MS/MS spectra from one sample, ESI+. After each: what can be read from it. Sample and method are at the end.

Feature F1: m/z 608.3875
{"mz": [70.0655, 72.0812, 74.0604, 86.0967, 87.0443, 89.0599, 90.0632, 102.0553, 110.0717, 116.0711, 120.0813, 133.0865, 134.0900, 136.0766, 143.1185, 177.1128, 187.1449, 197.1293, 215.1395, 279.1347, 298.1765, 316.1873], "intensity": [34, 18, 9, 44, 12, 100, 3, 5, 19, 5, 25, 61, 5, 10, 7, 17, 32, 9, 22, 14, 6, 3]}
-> Ion formula probably C26H58NO14+. Confidence 0.78. RT 2.5 min.

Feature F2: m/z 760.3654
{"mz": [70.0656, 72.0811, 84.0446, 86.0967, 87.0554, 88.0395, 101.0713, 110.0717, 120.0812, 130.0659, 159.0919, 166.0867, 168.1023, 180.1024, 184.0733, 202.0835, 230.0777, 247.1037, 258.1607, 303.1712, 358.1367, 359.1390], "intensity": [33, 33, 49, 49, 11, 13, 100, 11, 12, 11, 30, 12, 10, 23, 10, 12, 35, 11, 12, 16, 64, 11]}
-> Likely formula C34H49N9O11 ([M+H]+, ion C34H50N9O11+). Class: Polypeptides. A better scan would help confirm this. Confidence 0.86. RT 2.6 min.
Ranked candidates for C34H49N9O11 [M+H]+: 0.16 CC(C)C(NC(=O)C(NC(=O)C(Cc1c[nH]c2ccccc12)NC(=O)C(CCC(N)=O)NC(=O)C(CC(=O)O)NC(=O)C(N)CC(N)=O)C(C)C)C(=O)O (in silico); 0.84 something else

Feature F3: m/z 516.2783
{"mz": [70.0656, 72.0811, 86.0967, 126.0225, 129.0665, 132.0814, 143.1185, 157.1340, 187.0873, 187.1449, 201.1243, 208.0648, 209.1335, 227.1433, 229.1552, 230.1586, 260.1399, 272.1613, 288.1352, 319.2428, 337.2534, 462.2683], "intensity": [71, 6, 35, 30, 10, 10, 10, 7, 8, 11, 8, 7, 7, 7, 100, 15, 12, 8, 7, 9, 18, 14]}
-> Fragments with one fitting formula: 132.0814 C9H10N+, 86.0967 C5H12N+, 70.0656 C4H8N+. Formula: undetermined. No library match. RT 2.8 min.

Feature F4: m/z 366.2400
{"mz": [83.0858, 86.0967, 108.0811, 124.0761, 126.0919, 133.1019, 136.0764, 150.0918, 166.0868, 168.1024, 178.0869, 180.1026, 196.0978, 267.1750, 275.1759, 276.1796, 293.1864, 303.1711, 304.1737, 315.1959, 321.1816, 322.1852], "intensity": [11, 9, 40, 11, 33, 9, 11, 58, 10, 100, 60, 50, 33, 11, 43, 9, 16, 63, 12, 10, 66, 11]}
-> Mass differences fit C2H7N to 321.1816, C3H9NO2 to 275.1759. Fragments with one fitting formula: 150.0918 C9H12NO+, 126.0919 C7H12NO+, 108.0811 C7H10N+. Tentative formulas, best first: C19H32N3O4+, score 0.32. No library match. RT 3.1 min.

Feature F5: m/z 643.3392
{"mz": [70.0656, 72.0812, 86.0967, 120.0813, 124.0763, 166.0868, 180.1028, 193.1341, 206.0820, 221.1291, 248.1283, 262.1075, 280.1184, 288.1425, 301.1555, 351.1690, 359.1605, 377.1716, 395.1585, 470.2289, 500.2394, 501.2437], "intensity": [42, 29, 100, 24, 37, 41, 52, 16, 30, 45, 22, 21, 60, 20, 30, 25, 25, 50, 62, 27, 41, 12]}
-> Ion formula probably C27H47N8O10+. The call may need more than this one scan. Confidence 0.58. RT 3.2 min.

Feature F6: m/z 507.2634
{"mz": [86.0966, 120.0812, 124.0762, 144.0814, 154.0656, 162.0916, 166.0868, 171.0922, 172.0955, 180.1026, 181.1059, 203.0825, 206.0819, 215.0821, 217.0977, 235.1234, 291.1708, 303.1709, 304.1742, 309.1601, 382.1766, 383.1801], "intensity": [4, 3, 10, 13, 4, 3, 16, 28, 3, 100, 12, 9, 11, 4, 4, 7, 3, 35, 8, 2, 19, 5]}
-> Fragments with one fitting formula: 171.0922 C11H11N2+, 144.0814 C10H10N+, 124.0762 C7H10NO+. Formula: undetermined. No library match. RT 3.2 min.

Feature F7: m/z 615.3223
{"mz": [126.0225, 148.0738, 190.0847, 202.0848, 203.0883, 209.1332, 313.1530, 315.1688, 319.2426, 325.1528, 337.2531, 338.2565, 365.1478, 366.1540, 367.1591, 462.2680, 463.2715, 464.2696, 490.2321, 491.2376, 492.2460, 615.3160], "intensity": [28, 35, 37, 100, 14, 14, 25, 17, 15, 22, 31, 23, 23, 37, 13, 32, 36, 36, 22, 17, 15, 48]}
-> Formula: undetermined. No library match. RT 3.2 min.

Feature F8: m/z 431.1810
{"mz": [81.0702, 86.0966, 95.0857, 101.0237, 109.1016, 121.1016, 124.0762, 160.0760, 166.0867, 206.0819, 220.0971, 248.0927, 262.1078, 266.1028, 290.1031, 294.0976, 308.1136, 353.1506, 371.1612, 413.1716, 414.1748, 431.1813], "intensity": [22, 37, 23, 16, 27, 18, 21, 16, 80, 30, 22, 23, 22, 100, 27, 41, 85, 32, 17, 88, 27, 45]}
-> Mass differences fit H2O to 413.1716, C2H4O2 to 371.1612. Fragments with one fitting formula: 109.1016 C8H13+, 95.0857 C7H11+, 86.0966 C5H12N+. Tentative formulas, best first: C22H27N2O7+, score 0.73. If right, neutral C22H26N2O7, [M+H]+. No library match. RT 3.3 min.

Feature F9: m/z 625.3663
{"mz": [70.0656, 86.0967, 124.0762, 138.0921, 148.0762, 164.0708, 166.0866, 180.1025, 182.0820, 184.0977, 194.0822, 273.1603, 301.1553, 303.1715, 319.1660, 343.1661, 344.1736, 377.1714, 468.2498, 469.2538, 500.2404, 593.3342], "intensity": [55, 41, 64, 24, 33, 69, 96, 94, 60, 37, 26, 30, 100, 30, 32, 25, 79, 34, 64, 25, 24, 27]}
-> Fragments with one fitting formula: 124.0762 C7H10NO+, 86.0967 C5H12N+, 70.0656 C4H8N+. Formula: undetermined. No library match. RT 3.3 min.

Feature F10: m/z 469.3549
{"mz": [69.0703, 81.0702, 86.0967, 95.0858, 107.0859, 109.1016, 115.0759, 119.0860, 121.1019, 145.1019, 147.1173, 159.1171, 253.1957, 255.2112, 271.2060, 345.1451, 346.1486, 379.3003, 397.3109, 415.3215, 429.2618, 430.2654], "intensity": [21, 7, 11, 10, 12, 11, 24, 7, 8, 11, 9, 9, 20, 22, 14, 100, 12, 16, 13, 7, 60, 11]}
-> Fragments with one fitting formula: 115.0759 C6H11O2+, 107.0859 C8H11+, 69.0703 C5H9+. Formula: undetermined. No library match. RT 3.5 min.

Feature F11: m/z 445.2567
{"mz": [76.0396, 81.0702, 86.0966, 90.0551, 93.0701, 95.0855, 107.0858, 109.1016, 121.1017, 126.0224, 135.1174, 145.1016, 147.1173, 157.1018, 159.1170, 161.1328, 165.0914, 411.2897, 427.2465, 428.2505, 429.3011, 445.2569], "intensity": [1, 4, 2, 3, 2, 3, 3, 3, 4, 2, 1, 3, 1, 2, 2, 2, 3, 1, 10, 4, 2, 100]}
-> Mass differences fit H2O to 427.2465. Fragments with one fitting formula: 121.1017 C9H13+, 95.0855 C7H11+, 81.0702 C6H9+. Formula: undetermined. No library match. RT 3.7 min.

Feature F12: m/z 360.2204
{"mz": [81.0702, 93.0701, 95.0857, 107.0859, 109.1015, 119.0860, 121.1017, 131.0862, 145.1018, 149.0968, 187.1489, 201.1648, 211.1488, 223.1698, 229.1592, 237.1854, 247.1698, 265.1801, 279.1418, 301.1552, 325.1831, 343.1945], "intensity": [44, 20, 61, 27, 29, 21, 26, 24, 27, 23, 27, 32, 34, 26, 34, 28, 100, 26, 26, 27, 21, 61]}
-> Mass differences fit NH3 to 343.1945, H2O + NH3 to 325.1831. Ion formula probably C18H34NO4S+. Confidence 0.76. RT 3.7 min.

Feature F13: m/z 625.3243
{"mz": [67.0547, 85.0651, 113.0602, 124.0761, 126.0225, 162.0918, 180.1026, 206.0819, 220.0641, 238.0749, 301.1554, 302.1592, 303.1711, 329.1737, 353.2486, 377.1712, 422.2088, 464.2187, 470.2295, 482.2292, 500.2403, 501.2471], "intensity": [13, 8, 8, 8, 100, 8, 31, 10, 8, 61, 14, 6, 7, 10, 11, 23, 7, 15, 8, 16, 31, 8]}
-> Ion formula probably C33H45N4O8+. Another ion of the same compound would help confirm this. Confidence 0.56. RT 3.8 min.

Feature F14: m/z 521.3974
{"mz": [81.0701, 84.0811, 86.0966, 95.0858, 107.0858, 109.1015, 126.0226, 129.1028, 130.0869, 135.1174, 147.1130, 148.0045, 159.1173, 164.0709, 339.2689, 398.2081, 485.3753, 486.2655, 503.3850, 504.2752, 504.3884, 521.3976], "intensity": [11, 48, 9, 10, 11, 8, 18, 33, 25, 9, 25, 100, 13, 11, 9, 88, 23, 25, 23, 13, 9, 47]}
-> Mass differences fit 2 H2O to 485.3753. Ion formula probably C30H53N2O5+. Confidence 0.76. RT 3.8 min.

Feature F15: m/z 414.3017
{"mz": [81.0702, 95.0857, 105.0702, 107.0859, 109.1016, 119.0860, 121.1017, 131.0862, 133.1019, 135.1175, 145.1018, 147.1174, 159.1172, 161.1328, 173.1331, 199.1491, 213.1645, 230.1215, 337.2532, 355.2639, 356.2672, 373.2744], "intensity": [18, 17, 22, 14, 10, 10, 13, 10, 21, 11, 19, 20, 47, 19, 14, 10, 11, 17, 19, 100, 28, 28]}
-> Fragment formulas: 373.2744 C24H37O3+, 355.2639 C24H35O2+, 159.1172 C12H15+. [M+H-2H2O]+ of C26H43NO5; a weak lead is Glycoursodeoxycholic acid, CC(CCC(=O)NCC(=O)O)C1CCC2C3C(O)CC4CC(O)CCC4(C)C3CCC12C or something close to it. Class: Steroids and steroid derivatives. Confidence 0.69. RT 4.0 min.
Ranked candidates: 0.20 Glycoursodeoxycholic acid, CC(CCC(=O)NCC(=O)O)C1CCC2C3C(O)CC4CC(O)CCC4(C)C3CCC12C as [M+H-2H2O]+; 0.08 Glycohyodeoxycholic acid, CC(CCC(=O)NCC(=O)O)C1CCC2C3CC(O)C4CC(O)CCC4(C)C3CCC12C as [M+H-2H2O]+; 0.07 CC(CCC(=O)O)C1CCC2C3C(O)CC4CC(OC(=O)CN)CCC4(C)C3CCC12C as [M+H-2H2O]+; 0.04 CC(CCC(=O)NCC(=O)O)C1CCC2C3CC=C4CC(O)CCC4(C)C3CCC12C as [M+H-H2O]+; 0.61 something else

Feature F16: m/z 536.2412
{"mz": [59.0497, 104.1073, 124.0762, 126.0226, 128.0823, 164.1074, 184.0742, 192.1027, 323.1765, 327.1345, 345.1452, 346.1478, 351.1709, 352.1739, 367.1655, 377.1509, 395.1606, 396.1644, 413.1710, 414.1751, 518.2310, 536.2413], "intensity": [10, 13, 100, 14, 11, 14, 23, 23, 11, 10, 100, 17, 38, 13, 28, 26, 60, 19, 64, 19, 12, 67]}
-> Mass differences fit H2O to 518.2310. Fragments with one fitting formula: 164.1074 C10H14NO+, 124.0762 C7H10NO+, 104.1073 C5H14NO+. Formula: undetermined. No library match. RT 4.3 min.

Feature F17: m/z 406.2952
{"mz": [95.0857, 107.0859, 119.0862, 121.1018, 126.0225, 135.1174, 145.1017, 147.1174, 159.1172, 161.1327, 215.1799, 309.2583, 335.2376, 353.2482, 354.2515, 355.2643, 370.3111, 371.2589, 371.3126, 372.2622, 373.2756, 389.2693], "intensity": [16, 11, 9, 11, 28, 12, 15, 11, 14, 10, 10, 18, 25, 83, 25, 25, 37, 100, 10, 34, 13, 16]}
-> Mass differences fit NH3 to 389.2693, H2O + NH3 to 371.2589. [M+NH4]+ of C24H36O4; a weak lead is 3,12-Diketocholanic acid, CC(CCC(=O)O)C1CCC2C3CCC4CC(=O)CCC4(C)C3CC(=O)C12C or something close to it. Class: Steroids and steroid derivatives. Confidence 0.51. RT 4.6 min.
Ranked candidates for C24H36O4 [M+NH4]+: 0.25 3,12-Diketocholanic acid, CC(CCC(=O)O)C1CCC2C3CCC4CC(=O)CCC4(C)C3CC(=O)C12C; 0.06 3,6-Diketocholanic acid, CC(CCC(=O)O)C1CCC2C3CC(=O)C4CC(=O)CCC4(C)C3CCC12C; 0.69 something else

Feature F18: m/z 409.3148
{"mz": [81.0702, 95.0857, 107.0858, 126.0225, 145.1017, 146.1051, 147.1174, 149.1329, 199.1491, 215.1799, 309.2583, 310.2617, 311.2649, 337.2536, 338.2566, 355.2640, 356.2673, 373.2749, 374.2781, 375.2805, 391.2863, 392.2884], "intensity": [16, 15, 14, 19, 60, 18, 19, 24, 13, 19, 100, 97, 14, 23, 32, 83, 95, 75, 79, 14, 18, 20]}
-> Mass differences fit NH3 to 392.2884, H2O + NH3 to 374.2781. [M+NH4]+ of C24H38O4; a weak lead is 7alpha-hydroxy-3-oxo-5beta-cholan-24-oate, CC(CCC(=O)O)C1CCC2C3C(O)CC4CC(=O)CCC4(C)C3CCC12C or something close to it. Class: Steroids and steroid derivatives. What was isolated is the M+1 isotope of that ion. Confidence 0.61. RT 4.8 min.

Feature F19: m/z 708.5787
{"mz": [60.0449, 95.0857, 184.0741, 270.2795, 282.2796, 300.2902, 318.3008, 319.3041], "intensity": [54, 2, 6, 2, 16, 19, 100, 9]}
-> Ion formula probably C42H78NO7+. Confidence 0.62. RT 4.9 min.
Ranked candidates for C42H77NO7 [M+H]+: 0.11 CCCCCCCCCCCCCCC(O)C(O)C(CO)NC(=O)CCC(C)C1CCC2C3C(O)CC4CC(O)CCC4(C)C3CC(O)C12C (in silico); 0.05 CCCCCCCCCCCCCCC(O)C(O)C(CO)NC(=O)CCC(C)C1CCC2C3C(O)C(O)C4CC(O)CCC4(C)C3CCC12C (in silico); 0.84 something else

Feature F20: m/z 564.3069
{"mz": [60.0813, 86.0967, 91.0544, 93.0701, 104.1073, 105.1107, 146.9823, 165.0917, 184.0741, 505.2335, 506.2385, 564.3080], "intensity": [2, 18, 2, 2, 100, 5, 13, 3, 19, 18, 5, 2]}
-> Mass differences fit C3H9N to 505.2335. Assigned ions: 505.2335 C25H39NaO7P+, 146.9823 C2H5NaO4P+, 104.1073 C5H14NO+, 86.0967 C5H12N+. Tentatively the lipid LPC 20:5 (C28H48NO7P, [M+Na]+). Confidence 0.66. RT 4.9 min.

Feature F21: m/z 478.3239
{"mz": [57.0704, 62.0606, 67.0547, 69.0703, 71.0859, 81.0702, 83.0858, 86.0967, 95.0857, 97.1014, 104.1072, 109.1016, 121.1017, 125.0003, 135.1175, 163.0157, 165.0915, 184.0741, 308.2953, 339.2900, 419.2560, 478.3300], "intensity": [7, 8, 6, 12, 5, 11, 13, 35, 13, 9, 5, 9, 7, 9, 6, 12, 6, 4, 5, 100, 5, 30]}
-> Fragments with one fitting formula: 95.0857 C7H11+, 86.0967 C5H12N+, 83.0858 C6H11+. Formula: undetermined. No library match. RT 5.1 min.

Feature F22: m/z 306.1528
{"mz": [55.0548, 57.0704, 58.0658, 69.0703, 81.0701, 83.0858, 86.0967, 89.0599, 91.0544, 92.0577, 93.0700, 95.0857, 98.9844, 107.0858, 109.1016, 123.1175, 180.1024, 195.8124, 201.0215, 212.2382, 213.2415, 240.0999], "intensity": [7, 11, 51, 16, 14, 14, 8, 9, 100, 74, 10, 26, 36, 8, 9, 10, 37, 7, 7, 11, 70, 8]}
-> Fragments with one fitting formula: 95.0857 C7H11+, 91.0544 C7H7+, 58.0658 C3H8N+. Formula: undetermined. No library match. RT 5.1 min.

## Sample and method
Sample origin: Mus musculus
Instrument: Q-Exactive
Study design: Fecal metabolomes of atherosclerosis-prone knockout mice on a high-fat diet were followed over time. Mice were exposed to intermittent hypoxia and hypercapnia (a model of sleep apnea) or room air to find gut metabolites predicting exposure.
Material: feces
Project: assorted dataset
Tags: hypoxia atherosclerosis sleep apnea
Repository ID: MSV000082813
